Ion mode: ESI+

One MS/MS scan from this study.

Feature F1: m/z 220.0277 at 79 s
# M [4-15%]
86.9899 [C3H3OS+]	158.0275 [C6H8NO2S+ (CH2O3 lost)]	160.0068 [C5H6NO3S+ (C2H4O2 lost)]	192.0322 [C6H10NO4S+ (CO lost)]	196.9335
# S [15-50%]
86.0060 [C3H4NS+]	90.9768	114.0012 [C4H4NOS+]	128.0345 [C5H6NO3+ (C2H4O2S lost)]	131.0524	154.9424	160.0428	174.0586	190.9634
# Vs [above 50% of base peak]
132.0116 [C4H6NO2S+ (C3H4O3 lost)]	144.0114 [C5H6NO2S+ (C2H4O3 lost)]	146.0272 [C5H8NO2S+ (C2H2O3 lost)]	172.9527
Assignment: Ion formula probably C7H10NO5S+.
